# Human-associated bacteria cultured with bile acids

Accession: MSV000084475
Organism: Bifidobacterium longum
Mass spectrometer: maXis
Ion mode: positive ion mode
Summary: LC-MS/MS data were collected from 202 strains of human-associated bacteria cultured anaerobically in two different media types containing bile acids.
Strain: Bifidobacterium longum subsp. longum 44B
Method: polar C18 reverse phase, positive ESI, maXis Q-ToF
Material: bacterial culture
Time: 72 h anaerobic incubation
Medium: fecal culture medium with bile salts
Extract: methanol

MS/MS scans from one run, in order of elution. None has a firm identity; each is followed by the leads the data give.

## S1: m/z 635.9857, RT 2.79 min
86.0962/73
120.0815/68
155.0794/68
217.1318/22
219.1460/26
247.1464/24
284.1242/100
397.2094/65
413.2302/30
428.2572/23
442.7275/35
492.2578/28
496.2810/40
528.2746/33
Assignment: Fragments with one fitting formula: 120.0815 C8H10N+, 86.0962 C5H12N+. Possible markers: 120.0815 (phenylalanine immonium), 86.0962 (leucine or isoleucine immonium).

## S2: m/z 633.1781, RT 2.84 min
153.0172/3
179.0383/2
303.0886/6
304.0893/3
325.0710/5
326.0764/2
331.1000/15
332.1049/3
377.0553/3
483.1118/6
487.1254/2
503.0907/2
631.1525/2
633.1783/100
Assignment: [M+Na]+ of C28H34O15; probably Hesperidin, COc1ccc(C2CC(=O)c3c(O)cc(OC4OC(COC5OC(C)C(O)C(O)C5O)C(O)C(O)C4O)cc3O2)cc1O or a near isomer. Class: Flavonoids. Estimated probability 0.87.
Assigned peaks: 633.1783: precursor; 487.1254: C24H23O11+; 331.1000: C12H20NaO9+; 325.0710: C18H13O6+
Chance of each structure for C28H34O15 [M+Na]+: 0.30 Hesperidin, COc1ccc(C2CC(=O)c3c(O)cc(OC4OC(COC5OC(C)C(O)C(O)C5O)C(O)C(O)C4O)cc3O2)cc1O; 0.10 Neohesperidin, COc1ccc(C2CC(=O)c3c(O)cc(OC4OC(CO)C(O)C(O)C4OC4OC(C)C(O)C(O)C4O)cc3O2)cc1O; 0.04 COc1cc(C2CC(=O)c3c(O)cc(OC4OC(CO)C(O)C(O)C4OC4OC(C)C(O)C(O)C4O)cc3O2)ccc1O; 0.56 none of these

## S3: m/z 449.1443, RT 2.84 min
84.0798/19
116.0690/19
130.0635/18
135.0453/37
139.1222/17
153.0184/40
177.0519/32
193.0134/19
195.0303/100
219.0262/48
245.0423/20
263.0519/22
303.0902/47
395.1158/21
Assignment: Fragments with one fitting formula: 139.1222 C8H15N2+, 84.0798 C5H10N+. Possible markers: 84.0798 (lysine or pipecolate immonium).

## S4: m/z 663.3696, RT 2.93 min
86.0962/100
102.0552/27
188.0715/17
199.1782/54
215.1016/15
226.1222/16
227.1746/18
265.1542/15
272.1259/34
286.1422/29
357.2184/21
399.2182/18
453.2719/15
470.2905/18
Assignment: Ion C32H51N6O9+, likely [M+H]+ of C32H50N6O9; structure open. This scan alone may not settle the call. Estimated probability 0.84.
Assigned peaks: 357.2184: C21H29N2O3+; 265.1542: C14H21N2O3+; 227.1746: C12H23N2O2+; 226.1222: C15H16NO+; 215.1016: C9H15N2O4+; 188.0715: C11H10NO2+; 102.0552: C4H8NO2+; 86.0962: C5H12N+

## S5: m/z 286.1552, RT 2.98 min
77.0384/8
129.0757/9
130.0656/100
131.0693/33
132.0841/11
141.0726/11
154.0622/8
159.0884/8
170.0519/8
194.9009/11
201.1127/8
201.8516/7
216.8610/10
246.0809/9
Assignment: Ion C16H20N3O2+, likely [M+H]+ of C16H19N3O2; structure open. Estimated probability 0.80.
Assigned peaks: 130.0656: C9H8N+; 77.0384: C6H5+

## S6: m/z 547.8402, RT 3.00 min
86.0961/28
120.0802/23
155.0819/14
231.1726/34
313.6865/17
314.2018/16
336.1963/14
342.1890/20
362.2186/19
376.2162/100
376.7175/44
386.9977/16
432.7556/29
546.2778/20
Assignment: Fragments with one fitting formula: 120.0802 C8H10N+, 86.0961 C5H12N+. Possible markers: 120.0802 (phenylalanine immonium), 86.0961 (leucine or isoleucine immonium).

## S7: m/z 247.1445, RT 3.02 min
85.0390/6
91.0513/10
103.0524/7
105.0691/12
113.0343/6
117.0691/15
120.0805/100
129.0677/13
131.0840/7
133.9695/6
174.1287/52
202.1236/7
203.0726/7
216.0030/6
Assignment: Tentative composition C14H19N2O2+. Estimated probability 0.89.
Assigned peaks: 202.1236: C13H16NO+ (loss of CH3NO); 174.1287: C12H16N+ (loss of C2H3NO2); 120.0805: C8H10N+; 117.0691: C9H9+; 113.0343: C4H5N2O2+; 105.0691: C8H9+; 85.0390: C3H5N2O+

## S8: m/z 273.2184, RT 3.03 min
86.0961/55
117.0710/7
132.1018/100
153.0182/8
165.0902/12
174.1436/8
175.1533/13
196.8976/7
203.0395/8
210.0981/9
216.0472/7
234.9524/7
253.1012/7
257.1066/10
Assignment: Ion C14H29N2O3+, likely [M+H]+ of C14H28N2O3; structure open. Class: Carboxylic acids and derivatives. This scan alone may not settle the call. Estimated probability 0.85.
Assigned peaks: 132.1018: C6H14NO2+; 86.0961: C5H12N+
Chance of each structure for C14H28N2O3 [M+H]+: 0.16 2-(heptylcarbamoylamino)-4-methylpentanoic acid, CCCCCCCNC(=O)NC(CC(C)C)C(=O)O; 0.14 2-(heptan-2-ylcarbamoylamino)-4-methylpentanoic acid, CCCCCC(C)NC(=O)NC(CC(C)C)C(=O)O; 0.03 2-(5-methylhexylcarbamoylamino)hexanoic acid, CCCCC(NC(=O)NCCCCC(C)C)C(=O)O; 0.67 none of these

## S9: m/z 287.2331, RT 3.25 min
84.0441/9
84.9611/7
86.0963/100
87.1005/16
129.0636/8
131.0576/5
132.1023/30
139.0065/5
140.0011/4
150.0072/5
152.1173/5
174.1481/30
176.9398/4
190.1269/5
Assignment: Ion C15H31N2O3+, likely [M+H]+ of C15H30N2O3; structure open. Class: Carboxylic acids and derivatives. Estimated probability 0.80.
Assigned peaks: 174.1481: C9H20NO2+; 132.1023: C6H14NO2+; 86.0963: C5H12N+; 84.0441: C4H6NO+
Chance of each structure for C15H30N2O3 [M+H]+: 0.14 CCC(C)C(NC(=O)NC(C)CCCC(C)C)C(=O)O; 0.09 4-methyl-2-(octan-2-ylcarbamoylamino)pentanoic acid, CCCCCCC(C)NC(=O)NC(CC(C)C)C(=O)O; 0.07 4-methyl-2-(octylcarbamoylamino)pentanoic acid, CCCCCCCCNC(=O)NC(CC(C)C)C(=O)O; 0.70 none of these

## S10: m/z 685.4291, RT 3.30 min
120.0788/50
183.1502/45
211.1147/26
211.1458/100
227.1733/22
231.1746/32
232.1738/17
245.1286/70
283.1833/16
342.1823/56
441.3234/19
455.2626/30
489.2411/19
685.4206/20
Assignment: Tentative composition C36H57N6O7+. Estimated probability 0.64.
Assigned peaks: 685.4206: precursor; 342.1823: C19H24N3O3+; 245.1286: C14H17N2O2+; 231.1746: C16H23O+; 183.1502: C10H19N2O+
Chance of each structure for C36H56N6O7 [M+H]+: 0.31 CCC(C)C(NC(=O)C(NC(=O)C1CCCN1C(=O)C(Cc1ccccc1)NC(=O)C1CCCN1)C(C)CC)C(=O)NC(C(=O)O)C(C)C; 0.04 CCC(C)C(N)C(=O)N1CCCC1C(=O)NC(Cc1ccccc1)C(=O)N1CCCC1C(=O)NC(CC(C)C)C(=O)NC(C(=O)O)C(C)C (in silico); 0.65 none of these

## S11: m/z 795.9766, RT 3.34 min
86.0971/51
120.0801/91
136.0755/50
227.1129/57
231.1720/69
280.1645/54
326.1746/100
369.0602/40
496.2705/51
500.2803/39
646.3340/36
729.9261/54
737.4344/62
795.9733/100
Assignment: Fragments with one fitting formula: 120.0801 C8H10N+, 86.0971 C5H12N+. Possible markers: 120.0801 (phenylalanine immonium), 86.0971 (leucine or isoleucine immonium).

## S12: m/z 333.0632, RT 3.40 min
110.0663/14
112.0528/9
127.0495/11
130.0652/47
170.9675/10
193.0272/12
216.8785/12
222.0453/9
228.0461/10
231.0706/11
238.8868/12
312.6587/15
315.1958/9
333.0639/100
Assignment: [M+Na]+ of C12H14N4O4S; probably Sulfadimethoxine, COc1cc(NS(=O)(=O)c2ccc(N)cc2)nc(OC)n1 or a near isomer. This ion alone may not settle the call. Estimated probability 0.79.
Assigned peaks: 333.0639: precursor; 231.0706: C11H11N4S+; 228.0461: C11H11NNaOS+; 222.0453: C10H10N2O2S+•; 193.0272: C5H9N2O4S+; 130.0652: C9H8N+; 127.0495: C5H7N2O2+

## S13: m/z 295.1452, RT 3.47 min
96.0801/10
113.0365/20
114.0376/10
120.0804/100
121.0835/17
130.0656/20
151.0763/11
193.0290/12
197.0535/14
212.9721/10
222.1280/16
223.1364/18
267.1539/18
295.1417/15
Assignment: Ion C18H19N2O2+, likely [M+H]+ of C18H18N2O2; structure open. This scan alone may not settle the call. Estimated probability 0.77.
Assigned peaks: 295.1417: precursor; 223.1364: C16H17N+•; 222.1280: C16H16N+ (loss of C2H3NO2); 130.0656: C9H8N+; 120.0804: C8H10N+; 96.0801: C6H10N+

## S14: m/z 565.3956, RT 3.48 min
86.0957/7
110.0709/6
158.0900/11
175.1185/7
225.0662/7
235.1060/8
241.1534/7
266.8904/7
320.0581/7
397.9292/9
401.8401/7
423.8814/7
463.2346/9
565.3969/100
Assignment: Composition C30H53N4O6+; not identified further. This scan alone may not settle the call.

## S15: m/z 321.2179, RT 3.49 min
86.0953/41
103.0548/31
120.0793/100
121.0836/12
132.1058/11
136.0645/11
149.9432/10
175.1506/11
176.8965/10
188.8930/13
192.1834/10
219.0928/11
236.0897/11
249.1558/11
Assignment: Ion C18H29N2O3+, likely [M+H]+ of C18H28N2O3; structure open.
